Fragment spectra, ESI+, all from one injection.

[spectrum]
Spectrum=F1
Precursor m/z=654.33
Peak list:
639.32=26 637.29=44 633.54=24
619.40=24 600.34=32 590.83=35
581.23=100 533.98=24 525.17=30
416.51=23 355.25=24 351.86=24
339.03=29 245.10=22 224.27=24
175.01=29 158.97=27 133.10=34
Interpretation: Tentative composition C33H54NO8P2+. This spectrum alone may not be enough to confirm it. Retention 7.9 min.

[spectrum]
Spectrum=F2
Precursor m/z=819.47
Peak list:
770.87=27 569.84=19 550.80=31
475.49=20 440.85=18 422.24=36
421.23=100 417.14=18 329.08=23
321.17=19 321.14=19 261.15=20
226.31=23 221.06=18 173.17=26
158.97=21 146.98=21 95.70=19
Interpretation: Tentative composition C36H78NaO14P2+. This ion alone may not settle the call. Retention 6.9 min.

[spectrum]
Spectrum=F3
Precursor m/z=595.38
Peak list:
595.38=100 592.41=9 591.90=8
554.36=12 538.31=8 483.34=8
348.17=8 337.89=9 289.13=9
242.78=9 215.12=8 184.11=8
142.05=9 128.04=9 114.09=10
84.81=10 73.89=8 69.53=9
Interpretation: Tentative composition C29H51N6O7+. This spectrum alone may not be enough to confirm it. Retention 7.2 min.

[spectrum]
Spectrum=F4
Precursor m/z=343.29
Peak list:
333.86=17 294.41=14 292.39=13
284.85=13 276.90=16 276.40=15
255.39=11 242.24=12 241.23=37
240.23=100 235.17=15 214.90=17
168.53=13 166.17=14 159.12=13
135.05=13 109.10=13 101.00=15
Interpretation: Tentative composition C19H39N2O3+. This scan alone may not settle the call. Retention 5.5 min.

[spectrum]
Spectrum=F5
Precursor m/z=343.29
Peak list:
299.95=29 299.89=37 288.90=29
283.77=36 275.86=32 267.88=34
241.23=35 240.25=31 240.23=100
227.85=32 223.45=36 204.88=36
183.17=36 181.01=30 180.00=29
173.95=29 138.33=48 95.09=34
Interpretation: Tentative composition C19H39N2O3+. This scan alone may not settle the call. Retention 5.5 min.

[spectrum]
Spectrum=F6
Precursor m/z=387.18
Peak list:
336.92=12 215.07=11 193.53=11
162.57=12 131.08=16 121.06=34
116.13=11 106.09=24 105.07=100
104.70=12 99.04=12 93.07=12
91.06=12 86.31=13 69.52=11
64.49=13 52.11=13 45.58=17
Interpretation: Tentative composition C22H27O6+. This scan alone may not settle the call. Retention 5.8 min.

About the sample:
Study organism: Actinomyces
Mass spectrometer: maXis
Study: ICBG Stuffs Upload
Tags: proteomics
